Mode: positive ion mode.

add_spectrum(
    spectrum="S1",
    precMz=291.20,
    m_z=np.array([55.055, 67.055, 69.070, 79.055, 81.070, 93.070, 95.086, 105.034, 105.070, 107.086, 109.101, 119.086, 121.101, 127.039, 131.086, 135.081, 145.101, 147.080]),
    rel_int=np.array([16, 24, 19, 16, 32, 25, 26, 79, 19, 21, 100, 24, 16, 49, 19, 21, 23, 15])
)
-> Small ions: 81.070 C6H9+, 79.055 C6H7+, 69.070 C5H9+, 67.055 C5H7+, 55.055 C4H7+. Retention time: 266 s.

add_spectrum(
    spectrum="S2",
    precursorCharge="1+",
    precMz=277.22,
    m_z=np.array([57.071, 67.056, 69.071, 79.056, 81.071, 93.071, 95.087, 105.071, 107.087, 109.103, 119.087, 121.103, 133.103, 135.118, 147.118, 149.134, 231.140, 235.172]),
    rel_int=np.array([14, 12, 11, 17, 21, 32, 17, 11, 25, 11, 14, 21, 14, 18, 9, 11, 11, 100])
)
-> Small ions: 149.134 C11H17+, 109.103 C8H13+, 107.087 C8H11+, 95.087 C7H11+, 93.071 C7H9+, 81.071 C6H9+, 79.056 C6H7+, 69.071 C5H9+, 67.056 C5H7+, 57.071 C4H9+. Retention time: 262 s.

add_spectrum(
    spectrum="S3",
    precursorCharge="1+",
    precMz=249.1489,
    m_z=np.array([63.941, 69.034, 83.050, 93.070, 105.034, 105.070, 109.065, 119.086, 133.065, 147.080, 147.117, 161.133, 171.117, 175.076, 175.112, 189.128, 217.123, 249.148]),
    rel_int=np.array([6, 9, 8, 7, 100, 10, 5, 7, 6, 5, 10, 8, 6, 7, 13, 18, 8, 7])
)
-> Small ions: 93.070 C7H9+. Retention time: 265 s.

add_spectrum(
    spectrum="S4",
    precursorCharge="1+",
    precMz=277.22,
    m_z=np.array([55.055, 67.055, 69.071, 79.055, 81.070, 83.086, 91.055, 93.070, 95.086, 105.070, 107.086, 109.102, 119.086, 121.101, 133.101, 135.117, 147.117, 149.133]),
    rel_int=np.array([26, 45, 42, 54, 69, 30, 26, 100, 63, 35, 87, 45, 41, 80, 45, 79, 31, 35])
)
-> Small ions: 69.071 C5H9+, 67.055 C5H7+, 55.055 C4H7+. Retention time: 265 s.

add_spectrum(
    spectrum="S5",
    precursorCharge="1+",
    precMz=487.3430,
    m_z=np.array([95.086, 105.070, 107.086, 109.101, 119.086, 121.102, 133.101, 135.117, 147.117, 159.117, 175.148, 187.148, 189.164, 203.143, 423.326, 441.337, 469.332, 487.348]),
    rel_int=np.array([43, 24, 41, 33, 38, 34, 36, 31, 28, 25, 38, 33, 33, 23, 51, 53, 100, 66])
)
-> Small ions: 105.070 C8H9+. Retention time: 264 s.

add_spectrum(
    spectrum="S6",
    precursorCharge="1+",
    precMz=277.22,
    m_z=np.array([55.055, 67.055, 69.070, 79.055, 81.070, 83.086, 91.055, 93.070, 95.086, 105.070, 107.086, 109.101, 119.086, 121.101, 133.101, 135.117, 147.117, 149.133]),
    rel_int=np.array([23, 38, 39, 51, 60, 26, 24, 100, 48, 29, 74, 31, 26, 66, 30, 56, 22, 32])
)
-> Small ions: 69.070 C5H9+, 67.055 C5H7+, 55.055 C4H7+. Retention time: 269 s.

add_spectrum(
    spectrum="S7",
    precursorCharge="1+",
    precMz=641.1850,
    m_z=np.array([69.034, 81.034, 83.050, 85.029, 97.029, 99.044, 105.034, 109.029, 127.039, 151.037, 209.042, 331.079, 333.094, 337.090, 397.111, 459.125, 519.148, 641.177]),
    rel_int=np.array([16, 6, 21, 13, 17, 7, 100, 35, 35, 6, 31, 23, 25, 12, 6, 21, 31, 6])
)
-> Small ions: 85.029 C4H5O2+. Retention time: 268 s.

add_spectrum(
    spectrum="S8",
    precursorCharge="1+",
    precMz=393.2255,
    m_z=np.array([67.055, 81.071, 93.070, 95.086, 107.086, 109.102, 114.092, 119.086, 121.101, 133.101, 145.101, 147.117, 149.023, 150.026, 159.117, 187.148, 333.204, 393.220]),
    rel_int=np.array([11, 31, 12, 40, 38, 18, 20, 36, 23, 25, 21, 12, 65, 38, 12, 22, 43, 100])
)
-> Small ions: 95.086 C7H11+, 81.071 C6H9+, 67.055 C5H7+. Retention time: 264 s.

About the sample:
Sample origin: Euphorbiaceae
Instrument: Q-Exactive Plus
Preparation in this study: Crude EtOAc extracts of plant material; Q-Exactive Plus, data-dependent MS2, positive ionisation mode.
Study design: A collection of crude ethyl acetate extracts from New Caledonian Euphorbiaceae plant species, profiled by untargeted LC-MS/MS for natural product discovery and molecular networking. Each run is a different plant sample, so there is no designed comparison between conditions.
Extract: ethyl acetate
Method: Q-Exactive Plus, ddMS2, positive mode
Material: plant crude extract
Setting: New Caledonia
Data set: New Caledonian Euphorbiaceae part1
MassIVE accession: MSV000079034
